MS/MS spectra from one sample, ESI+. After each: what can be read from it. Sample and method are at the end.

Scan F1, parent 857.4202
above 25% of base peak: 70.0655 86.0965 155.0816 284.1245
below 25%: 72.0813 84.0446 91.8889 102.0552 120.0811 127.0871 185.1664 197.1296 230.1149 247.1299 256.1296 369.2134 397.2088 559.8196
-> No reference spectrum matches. Formula: undetermined. Low-mass fragments fit 155.0816 C7H11N2O2+, 127.0871 C6H11N2O+, 120.0811 C8H10N+, 102.0552 C4H8NO2+, 86.0965 C5H12N+, 84.0446 C4H6NO+, 72.0813 C4H10N+, 70.0655 C4H8N+. Eluted at 4.8 min.

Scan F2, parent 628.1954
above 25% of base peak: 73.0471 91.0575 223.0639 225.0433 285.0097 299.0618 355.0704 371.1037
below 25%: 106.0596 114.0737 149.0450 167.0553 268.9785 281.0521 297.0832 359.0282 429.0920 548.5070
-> Reads as siloxane background ion. Confidence 0.95. Eluted at 12.2 min.

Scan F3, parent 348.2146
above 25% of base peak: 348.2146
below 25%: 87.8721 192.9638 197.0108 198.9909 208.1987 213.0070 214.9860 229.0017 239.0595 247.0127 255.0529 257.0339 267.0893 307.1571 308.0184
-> Composition C18H31NNaO4+; not identified further. Another ion of the same compound would help confirm this. Eluted at 11.2 min.

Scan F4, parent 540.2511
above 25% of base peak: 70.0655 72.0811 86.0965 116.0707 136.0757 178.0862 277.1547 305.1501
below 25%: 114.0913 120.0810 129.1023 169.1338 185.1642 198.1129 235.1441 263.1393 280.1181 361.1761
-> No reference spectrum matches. Candidate ion formulas, none certain: C20H38N5O12+ (score 0.15, explains 94%). Low-mass fragments fit 169.1338 C9H17N2O+, 136.0757 C8H10NO+, 129.1023 C6H13N2O+, 120.0810 C8H10N+, 116.0707 C5H10NO2+, 114.0913 C6H12NO+, 86.0965 C5H12N+, 72.0811 C4H10N+, 70.0655 C4H8N+. Eluted at 4.5 min.

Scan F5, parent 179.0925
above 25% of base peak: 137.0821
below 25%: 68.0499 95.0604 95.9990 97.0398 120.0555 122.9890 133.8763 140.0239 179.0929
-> C8H11N4O+; most likely C8H10N4O as [M+H]+. No structure assigned. Confidence 0.90. Eluted at 12.8 min.
Fragment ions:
- 179.0929 precursor
- 137.0821 C6H9N4+ (loss of C2H2O)
- 120.0555 C6H6N3+ (loss of C2H5NO)
- 95.0604 C5H7N2+ (loss of C3H4N2O)

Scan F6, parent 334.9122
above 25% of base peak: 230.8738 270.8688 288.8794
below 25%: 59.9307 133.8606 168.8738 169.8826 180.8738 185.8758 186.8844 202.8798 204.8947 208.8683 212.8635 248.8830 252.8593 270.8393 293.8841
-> Reads as inorganic or metal-containing ion. Confidence 0.80. Eluted at 14.1 min.

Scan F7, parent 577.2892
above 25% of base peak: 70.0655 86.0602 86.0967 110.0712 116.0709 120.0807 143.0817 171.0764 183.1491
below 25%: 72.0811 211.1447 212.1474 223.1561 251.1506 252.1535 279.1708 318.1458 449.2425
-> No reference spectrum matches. Formula: undetermined. Low-mass fragments fit 171.0764 C7H11N2O3+, 143.0817 C6H11N2O2+, 120.0807 C8H10N+, 116.0709 C5H10NO2+, 110.0712 C5H8N3+, 86.0967 C5H12N+, 86.0602 C4H8NO+, 72.0811 C4H10N+, 70.0655 C4H8N+. Eluted at 4.6 min.

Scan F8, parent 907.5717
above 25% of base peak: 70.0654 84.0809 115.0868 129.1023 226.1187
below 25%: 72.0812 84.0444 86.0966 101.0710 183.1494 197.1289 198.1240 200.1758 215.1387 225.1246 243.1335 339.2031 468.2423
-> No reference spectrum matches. Formula: undetermined. Low-mass fragments fit 129.1023 C6H13N2O+, 115.0868 C5H11N2O+, 101.0710 C4H9N2O+, 86.0966 C5H12N+, 84.0809 C5H10N+, 84.0444 C4H6NO+, 70.0654 C4H8N+. Eluted at 4.8 min.

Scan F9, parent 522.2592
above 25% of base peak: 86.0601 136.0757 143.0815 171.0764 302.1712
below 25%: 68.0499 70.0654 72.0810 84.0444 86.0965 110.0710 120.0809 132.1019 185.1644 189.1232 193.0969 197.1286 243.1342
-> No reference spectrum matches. Formula: undetermined. Low-mass fragments fit 171.0764 C7H11N2O3+, 143.0815 C6H11N2O2+, 136.0757 C8H10NO+, 132.1019 C6H14NO2+, 110.0710 C5H8N3+, 86.0965 C5H12N+, 86.0601 C4H8NO+, 84.0444 C4H6NO+, 72.0810 C4H10N+, 70.0654 C4H8N+. Eluted at 3.8 min.

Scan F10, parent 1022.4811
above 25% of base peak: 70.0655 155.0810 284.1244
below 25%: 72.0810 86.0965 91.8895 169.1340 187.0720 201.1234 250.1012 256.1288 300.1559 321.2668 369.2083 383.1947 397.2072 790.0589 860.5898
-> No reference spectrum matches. Formula: undetermined. Low-mass fragments fit 169.1340 C9H17N2O+, 86.0965 C5H12N+, 72.0810 C4H10N+, 70.0655 C4H8N+. Eluted at 5.6 min.

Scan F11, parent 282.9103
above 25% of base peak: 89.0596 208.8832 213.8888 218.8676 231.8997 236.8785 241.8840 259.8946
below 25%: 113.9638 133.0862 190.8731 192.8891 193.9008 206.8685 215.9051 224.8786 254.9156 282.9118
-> Reads as inorganic or metal-containing ion. Confidence 0.80. Eluted at 14.1 min.

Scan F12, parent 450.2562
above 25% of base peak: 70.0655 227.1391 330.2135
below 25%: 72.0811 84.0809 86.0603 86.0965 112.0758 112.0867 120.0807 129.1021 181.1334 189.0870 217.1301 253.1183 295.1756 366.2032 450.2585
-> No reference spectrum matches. Candidate ion formulas, none certain: C18H36N5O8+ (score 0.26, explains 93%). Low-mass fragments fit 129.1021 C6H13N2O+, 120.0807 C8H10N+, 112.0867 C5H10N3+, 112.0758 C6H10NO+, 86.0965 C5H12N+, 86.0603 C4H8NO+, 84.0809 C5H10N+, 72.0811 C4H10N+, 70.0655 C4H8N+. Eluted at 1.1 min.

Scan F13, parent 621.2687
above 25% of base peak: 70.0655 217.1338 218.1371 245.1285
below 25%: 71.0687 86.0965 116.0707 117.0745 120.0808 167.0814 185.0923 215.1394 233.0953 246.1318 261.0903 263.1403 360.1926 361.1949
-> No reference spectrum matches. Formula: undetermined. Low-mass fragments fit 167.0814 C8H11N2O2+, 120.0808 C8H10N+, 116.0707 C5H10NO2+, 70.0655 C4H8N+. Eluted at 5.2 min.

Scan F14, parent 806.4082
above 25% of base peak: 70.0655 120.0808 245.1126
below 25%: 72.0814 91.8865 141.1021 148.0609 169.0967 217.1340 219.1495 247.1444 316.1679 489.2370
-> Likely CC(NC(=O)C(NC(=O)C(N)Cc1ccccc1)C(C)C)C(=O)N1CCCC1C(=O)NC(Cc1ccccc1)C(=O)N1CCCC1C(=O)NC(CCC(=O)O)C(=O)O or a close isomer (C41H55N7O10, [M+H]+). Confidence 0.74. Eluted at 5.6 min.
Fragment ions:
- 247.1444 C14H19N2O2+
- 245.1126 C10H17N2O5+
- 219.1495 C13H19N2O+
- 217.1340 C13H17N2O+
- 169.0967 C8H13N2O2+
- 141.1021 C7H13N2O+
- 120.0808 C8H10N+
- 72.0814 C4H10N+
- 70.0655 C4H8N+
Candidates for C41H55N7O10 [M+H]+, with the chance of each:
- 74% CC(NC(=O)C(NC(=O)C(N)Cc1ccccc1)C(C)C)C(=O)N1CCCC1C(=O)NC(Cc1ccccc1)C(=O)N1CCCC1C(=O)NC(CCC(=O)O)C(=O)O
- 26% something else

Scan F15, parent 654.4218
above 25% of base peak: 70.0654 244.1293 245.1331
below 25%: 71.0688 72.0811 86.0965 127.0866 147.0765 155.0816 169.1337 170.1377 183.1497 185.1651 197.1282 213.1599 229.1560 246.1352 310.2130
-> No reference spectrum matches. Formula: undetermined. Low-mass fragments fit 169.1337 C9H17N2O+, 155.0816 C7H11N2O2+, 147.0765 C5H11N2O3+, 127.0866 C6H11N2O+, 86.0965 C5H12N+, 72.0811 C4H10N+, 70.0654 C4H8N+. Eluted at 4.2 min.

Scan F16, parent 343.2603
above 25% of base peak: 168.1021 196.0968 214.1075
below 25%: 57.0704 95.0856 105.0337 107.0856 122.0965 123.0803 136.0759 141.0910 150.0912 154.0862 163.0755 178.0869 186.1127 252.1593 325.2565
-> C18H35N2O4+; most likely C18H31NO4 as [M+NH4]+. No structure assigned. Confidence 0.98. Eluted at 11.2 min.
Fragment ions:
- 214.1075 C10H16NO4+
- 186.1127 C9H16NO3+
- 178.0869 C10H12NO2+
- 168.1021 C9H14NO2+
- 163.0755 C10H11O2+
- 154.0862 C8H12NO2+
- 150.0912 C9H12NO+
- 141.0910 C8H13O2+
- 136.0759 C8H10NO+
- 123.0803 C8H11O+
- 122.0965 C8H12N+
- 107.0856 C8H11+
- 105.0337 C7H5O+
- 95.0856 C7H11+

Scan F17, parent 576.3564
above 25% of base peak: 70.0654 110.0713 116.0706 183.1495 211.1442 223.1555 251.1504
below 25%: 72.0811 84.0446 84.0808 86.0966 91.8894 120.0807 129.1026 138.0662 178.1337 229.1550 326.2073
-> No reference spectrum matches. Formula: undetermined. Low-mass fragments fit 138.0662 C6H8N3O+, 129.1026 C6H13N2O+, 120.0807 C8H10N+, 116.0706 C5H10NO2+, 110.0713 C5H8N3+, 86.0966 C5H12N+, 84.0808 C5H10N+, 84.0446 C4H6NO+, 72.0811 C4H10N+, 70.0654 C4H8N+. Eluted at 4.7 min.

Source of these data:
Acquired on: Q Exactive
Preparation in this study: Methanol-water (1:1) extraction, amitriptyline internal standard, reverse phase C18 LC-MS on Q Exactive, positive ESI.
This injection: time: 0 h; treatment: IQ; method: C18 reverse phase, positive ESI, Q Exactive; extract: methanol-water (1:1); setting: anaerobic; run type: medium control; medium: diluted BHI
Title: Bacteroides thetaiotaomicron
MassIVE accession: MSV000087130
